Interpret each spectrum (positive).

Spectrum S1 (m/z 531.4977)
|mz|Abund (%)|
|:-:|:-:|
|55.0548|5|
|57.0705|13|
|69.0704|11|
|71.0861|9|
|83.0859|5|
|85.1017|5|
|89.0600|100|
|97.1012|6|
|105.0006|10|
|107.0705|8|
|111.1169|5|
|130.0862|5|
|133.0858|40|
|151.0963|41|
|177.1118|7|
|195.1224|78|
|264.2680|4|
Fragments with one fitting formula: 111.1169 C8H15+, 107.0705 C4H11O3+, 97.1012 C7H13+, 89.0600 C4H9O2+, 85.1017 C6H13+, 71.0861 C5H11+, 69.0704 C5H9+, 57.0705 C4H9+. Often a marker: 89.0600 (polyethylene glycol unit); isomers are possible. Retention 4.2 min.

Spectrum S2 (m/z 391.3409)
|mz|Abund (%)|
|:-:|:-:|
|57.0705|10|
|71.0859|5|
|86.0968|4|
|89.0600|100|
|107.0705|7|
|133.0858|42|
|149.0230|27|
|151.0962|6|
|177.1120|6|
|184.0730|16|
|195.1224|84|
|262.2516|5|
Likely 2-[2-[2-(2-tetradecoxyethoxy)ethoxy]ethoxy]ethanol, CCCCCCCCCCCCCCOCCOCCOCCOCCO or a close isomer (C22H46O5, [M+H]+). Class: Organooxygen compounds. (p = 0.70). Retention 4.0 min.
Peak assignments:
195.1224 = C8H19O5+
151.0962 = C6H15O4+
107.0705 = C4H11O3+
71.0859 = C5H11+
57.0705 = C4H9+
Candidates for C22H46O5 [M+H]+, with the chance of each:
2-[2-[2-(2-tetradecoxyethoxy)ethoxy]ethoxy]ethanol, CCCCCCCCCCCCCCOCCOCCOCCOCCO: 70%
something else: 30%

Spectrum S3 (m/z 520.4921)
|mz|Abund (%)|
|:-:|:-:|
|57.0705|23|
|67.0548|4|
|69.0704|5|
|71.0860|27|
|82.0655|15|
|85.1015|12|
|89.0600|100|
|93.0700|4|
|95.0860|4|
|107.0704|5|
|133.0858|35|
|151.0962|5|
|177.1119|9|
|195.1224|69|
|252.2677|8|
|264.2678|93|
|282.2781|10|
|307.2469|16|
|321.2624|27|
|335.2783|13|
Fragments with one fitting formula: 107.0704 C4H11O3+, 89.0600 C4H9O2+, 85.1015 C6H13+, 82.0655 C5H8N+, 71.0860 C5H11+, 69.0704 C5H9+, 57.0705 C4H9+. Often a marker: 89.0600 (polyethylene glycol unit); isomers are possible. Retention 4.1 min.

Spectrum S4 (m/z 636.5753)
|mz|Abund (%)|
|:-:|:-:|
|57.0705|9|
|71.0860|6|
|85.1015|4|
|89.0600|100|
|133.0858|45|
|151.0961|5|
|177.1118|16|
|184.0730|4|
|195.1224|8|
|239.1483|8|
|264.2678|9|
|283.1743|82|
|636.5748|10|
Tentative composition C36H78NO7+. (p = 0.68). Retention 4.0 min.
Peak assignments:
636.5748 = C36H78NO7+ (precursor)
283.1743 = C12H27O7+
264.2678 = C18H34N+
239.1483 = C10H23O6+
195.1224 = C8H19O5+
151.0961 = C6H15O4+
85.1015 = C6H13+
71.0860 = C5H11+
57.0705 = C4H9+
Candidates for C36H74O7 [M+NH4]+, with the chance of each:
CCCCCCCCCCCCOCCOCCOCCOCCOCCOCCOCCCCCCCCCCCC: 9%
CCCCCCCCCCCCCCCCCCCCCCCCOCCOCCOCCOCCOCCOCCO (in silico): 8%
something else: 83%

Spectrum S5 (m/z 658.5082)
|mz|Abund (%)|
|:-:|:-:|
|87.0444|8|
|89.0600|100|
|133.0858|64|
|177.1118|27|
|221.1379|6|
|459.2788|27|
Likely formula C33H68O11 ([M+NH4]+, ion C33H72NO11+). Class: Organooxygen compounds. (p = 0.77). Retention 4.0 min.
Peak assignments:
459.2788 = C20H43O11+
221.1379 = C10H21O5+
177.1118 = C8H17O4+
89.0600 = C4H9O2+
87.0444 = C4H7O2+
Candidates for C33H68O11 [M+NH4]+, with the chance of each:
C13-Alcohol-10-ethoxylate, CCCCCCCCCCCCCOCCOCCOCCOCCOCCOCCOCCOCCOCCOCCO: 23%
CCCCCCCCCCCC(C)OCCOCCOCCOCCOCCOCCOCCOCCOCCOCCO: 20%
CC(C)CCCCCCCCCCOCCOCCOCCOCCOCCOCCOCCOCCOCCOCCO: 5%
something else: 52%

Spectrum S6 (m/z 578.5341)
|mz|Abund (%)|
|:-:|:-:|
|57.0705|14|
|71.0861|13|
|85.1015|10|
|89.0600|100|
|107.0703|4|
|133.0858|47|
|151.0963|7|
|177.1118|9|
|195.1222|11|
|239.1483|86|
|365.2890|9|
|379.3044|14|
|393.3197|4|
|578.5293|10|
Likely formula C33H68O6 ([M+NH4]+, ion C33H72NO6+). (p = 0.78). Retention 4.0 min.
Peak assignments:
578.5293 = C33H72NO6+ (precursor)
379.3044 = C20H43O6+
365.2890 = C19H41O6+
239.1483 = C10H23O6+
195.1222 = C8H19O5+
151.0963 = C6H15O4+
107.0703 = C4H11O3+
85.1015 = C6H13+
71.0861 = C5H11+
57.0705 = C4H9+
Candidates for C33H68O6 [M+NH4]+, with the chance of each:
CCCCCCCCCCCCCOCCOCCOCCOCCOCCOCCCCCCCCCC: 13%
CCCCCCCCCCCCCCCCCCCCCCCOCCOCCOCCOCCOCCO (in silico): 6%
something else: 81%

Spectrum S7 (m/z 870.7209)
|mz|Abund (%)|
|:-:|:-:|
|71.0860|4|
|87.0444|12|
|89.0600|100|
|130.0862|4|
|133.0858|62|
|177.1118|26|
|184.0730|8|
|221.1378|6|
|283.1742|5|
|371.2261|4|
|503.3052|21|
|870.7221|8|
Fragments with one fitting formula: 89.0600 C4H9O2+, 87.0444 C4H7O2+. Often a marker: 89.0600 (polyethylene glycol unit); isomers are possible. Retention 4.0 min.

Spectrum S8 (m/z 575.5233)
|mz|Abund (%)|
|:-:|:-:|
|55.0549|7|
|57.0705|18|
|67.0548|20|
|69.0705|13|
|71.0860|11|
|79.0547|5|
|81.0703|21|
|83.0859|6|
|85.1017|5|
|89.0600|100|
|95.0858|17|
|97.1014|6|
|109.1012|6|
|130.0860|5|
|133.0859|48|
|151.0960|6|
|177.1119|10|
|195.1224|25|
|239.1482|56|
Tentative composition C34H71O6+. This ion alone may not settle the call. (p = 0.74). Retention 4.2 min.
Peak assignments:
239.1482 = C10H23O6+
195.1224 = C8H19O5+
151.0960 = C6H15O4+
109.1012 = C8H13+
97.1014 = C7H13+
95.0858 = C7H11+
85.1017 = C6H13+
83.0859 = C6H11+
81.0703 = C6H9+
79.0547 = C6H7+
71.0860 = C5H11+
69.0705 = C5H9+
67.0548 = C5H7+
57.0705 = C4H9+
55.0549 = C4H7+

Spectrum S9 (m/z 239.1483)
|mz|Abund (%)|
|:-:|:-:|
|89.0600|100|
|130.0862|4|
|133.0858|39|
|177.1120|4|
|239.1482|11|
Likely pentaethylene glycol, OCCOCCOCCOCCOCCO (C10H22O6, [M+H]+). Class: Organooxygen compounds. (p = 0.90). Retention 4.1 min.
Peak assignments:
239.1482 = C10H23O6+ (precursor)
177.1120 = C8H17O4+
89.0600 = C4H9O2+
Candidates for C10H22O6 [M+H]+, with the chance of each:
pentaethylene glycol, OCCOCCOCCOCCOCCO: 90%
something else: 10%

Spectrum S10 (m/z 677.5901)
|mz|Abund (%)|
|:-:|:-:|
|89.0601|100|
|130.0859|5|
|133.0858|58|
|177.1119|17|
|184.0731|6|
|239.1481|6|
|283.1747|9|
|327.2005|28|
Ranked ion formulas (unconfirmed): C39H81O8+ (score 0.52, explains 92%). Top candidate: [M+H]+ of C39H80O8. Assuming C39H81O8+: fragments: 327.2005 C14H31O8+, 283.1747 C12H27O7+. Retention 4.2 min.

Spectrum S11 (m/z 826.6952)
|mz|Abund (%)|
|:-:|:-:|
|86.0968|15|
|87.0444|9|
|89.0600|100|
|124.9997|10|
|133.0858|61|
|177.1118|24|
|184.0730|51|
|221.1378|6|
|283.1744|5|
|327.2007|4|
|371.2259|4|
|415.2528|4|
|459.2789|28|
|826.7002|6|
Fragments with one fitting formula: 89.0600 C4H9O2+, 87.0444 C4H7O2+, 86.0968 C5H12N+. Often a marker: 89.0600 (polyethylene glycol unit); isomers are possible. Retention 4.0 min.

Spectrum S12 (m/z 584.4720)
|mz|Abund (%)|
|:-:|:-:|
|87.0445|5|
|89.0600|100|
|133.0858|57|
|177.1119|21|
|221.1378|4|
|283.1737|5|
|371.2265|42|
[M+NH4]+ of C30H62O9; a weak lead is CCCCCCCCCCCCCCOCCOCCOCCOCCOCCOCCOCCOCCO or something close to it. Class: Organooxygen compounds. (p = 0.59). Retention 4.1 min.
Peak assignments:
371.2265 = C16H35O9+
221.1378 = C10H21O5+
177.1119 = C8H17O4+
89.0600 = C4H9O2+
87.0445 = C4H7O2+
Candidates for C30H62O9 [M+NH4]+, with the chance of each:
CCCCCCCCCCCCCCOCCOCCOCCOCCOCCOCCOCCOCCO: 59%
something else: 41%

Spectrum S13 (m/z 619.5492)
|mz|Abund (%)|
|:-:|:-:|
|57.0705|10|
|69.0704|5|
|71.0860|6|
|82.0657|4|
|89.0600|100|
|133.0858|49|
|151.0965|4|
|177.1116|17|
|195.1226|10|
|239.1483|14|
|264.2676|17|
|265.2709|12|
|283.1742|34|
Tentative composition C36H75O7+. (p = 0.52). Retention 4.1 min.
Peak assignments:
283.1742 = C12H27O7+
239.1483 = C10H23O6+
195.1226 = C8H19O5+
151.0965 = C6H15O4+
71.0860 = C5H11+
69.0704 = C5H9+
57.0705 = C4H9+
Candidates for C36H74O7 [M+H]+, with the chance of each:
CCCCCCCCCCCCCCCCCCCCCCCCOCCOCCOCCOCCOCCOCCO (in silico): 17%
something else: 83%

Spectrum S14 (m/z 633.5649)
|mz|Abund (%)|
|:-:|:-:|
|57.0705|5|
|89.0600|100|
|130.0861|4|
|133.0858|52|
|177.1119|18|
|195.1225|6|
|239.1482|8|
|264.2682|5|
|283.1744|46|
Fragments with one fitting formula: 89.0600 C4H9O2+, 57.0705 C4H9+. Often a marker: 89.0600 (polyethylene glycol unit); isomers are possible. Retention 4.2 min.

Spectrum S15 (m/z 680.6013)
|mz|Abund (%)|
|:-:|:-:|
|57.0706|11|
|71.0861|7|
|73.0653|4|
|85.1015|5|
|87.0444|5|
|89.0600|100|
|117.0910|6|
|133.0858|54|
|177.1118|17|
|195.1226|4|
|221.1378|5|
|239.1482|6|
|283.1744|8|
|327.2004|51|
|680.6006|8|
Likely formula C38H78O8 ([M+NH4]+, ion C38H82NO8+). (p = 0.81). Retention 4.2 min.
Peak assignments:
680.6006 = C38H82NO8+ (precursor)
327.2004 = C14H31O8+
283.1744 = C12H27O7+
239.1482 = C10H23O6+
195.1226 = C8H19O5+
117.0910 = C6H13O2+
87.0444 = C4H7O2+
85.1015 = C6H13+
73.0653 = C4H9O+
71.0861 = C5H11+
57.0706 = C4H9+
Candidates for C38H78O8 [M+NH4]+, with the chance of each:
CCCCCCCCCCCCCCCCCCCCCCCCOCCOCCOCCOCCOCCOCCOCCO (in silico): 17%
something else: 83%

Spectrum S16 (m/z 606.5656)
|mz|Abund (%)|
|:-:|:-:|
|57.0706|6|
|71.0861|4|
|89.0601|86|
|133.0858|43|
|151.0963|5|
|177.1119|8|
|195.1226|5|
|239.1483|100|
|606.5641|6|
Tentative composition C35H76NO6+. (p = 0.67). Retention 4.2 min.
Peak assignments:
606.5641 = C35H76NO6+ (precursor)
239.1483 = C10H23O6+
195.1226 = C8H19O5+
151.0963 = C6H15O4+
71.0861 = C5H11+
57.0706 = C4H9+
Candidates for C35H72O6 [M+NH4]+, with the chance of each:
CCCCCCCCCCCCCCCCCCCCCCCCCOCCOCCOCCOCCOCCO (in silico): 17%
something else: 83%

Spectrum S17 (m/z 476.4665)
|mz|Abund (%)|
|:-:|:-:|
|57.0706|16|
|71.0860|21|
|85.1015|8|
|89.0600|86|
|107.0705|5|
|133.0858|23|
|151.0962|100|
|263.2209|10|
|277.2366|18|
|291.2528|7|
[M+NH4]+ of C28H58O4; a weak lead is 2-[2-(2-docosoxyethoxy)ethoxy]ethanol, CCCCCCCCCCCCCCCCCCCCCCOCCOCCOCCO or something close to it. (p = 0.66). Retention 4.1 min.
Peak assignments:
291.2528 = C16H35O4+
277.2366 = C15H33O4+
263.2209 = C14H31O4+
151.0962 = C6H15O4+
107.0705 = C4H11O3+
85.1015 = C6H13+
71.0860 = C5H11+
57.0706 = C4H9+
Candidates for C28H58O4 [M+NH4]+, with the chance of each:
2-[2-(2-docosoxyethoxy)ethoxy]ethanol, CCCCCCCCCCCCCCCCCCCCCCOCCOCCOCCO: 66%
1-[2-[2-(2-undecoxyethoxy)ethoxy]ethoxy]undecane, CCCCCCCCCCCOCCOCCOCCOCCCCCCCCCCC: 4%
something else: 30%

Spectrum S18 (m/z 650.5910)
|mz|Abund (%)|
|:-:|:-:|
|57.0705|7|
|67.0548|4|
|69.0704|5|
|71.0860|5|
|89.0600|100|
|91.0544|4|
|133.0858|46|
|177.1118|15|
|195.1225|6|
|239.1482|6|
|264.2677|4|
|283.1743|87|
Tentative composition C37H80NO7+. (p = 0.57). Retention 4.1 min.
Peak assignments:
283.1743 = C12H27O7+
264.2677 = C18H34N+
239.1482 = C10H23O6+
195.1225 = C8H19O5+
91.0544 = C7H7+
71.0860 = C5H11+
69.0704 = C5H9+
67.0548 = C5H7+
57.0705 = C4H9+
Candidates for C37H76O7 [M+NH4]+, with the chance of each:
CCCCCCCCCCCCCCCCCCCCCCCCCOCCOCCOCCOCCOCCOCCO (in silico): 21%
something else: 79%

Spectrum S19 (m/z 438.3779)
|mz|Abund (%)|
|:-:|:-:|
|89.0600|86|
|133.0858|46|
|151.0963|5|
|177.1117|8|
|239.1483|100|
Likely formula C23H48O6 ([M+NH4]+, ion C23H52NO6+). Class: Organooxygen compounds. (p = 0.89). Retention 4.0 min.
Peak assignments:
239.1483 = C10H23O6+
151.0963 = C6H15O4+
Candidates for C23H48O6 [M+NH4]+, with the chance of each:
2-[2-[2-[2-(2-tridecoxyethoxy)ethoxy]ethoxy]ethoxy]ethanol, CCCCCCCCCCCCCOCCOCCOCCOCCOCCO: 20%
CCCCCCCCCCCC(C)OCCOCCOCCOCCOCCO (in silico): 11%
something else: 69%

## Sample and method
Acquired on: q-exactive plus
Run type: pooled QC
Study: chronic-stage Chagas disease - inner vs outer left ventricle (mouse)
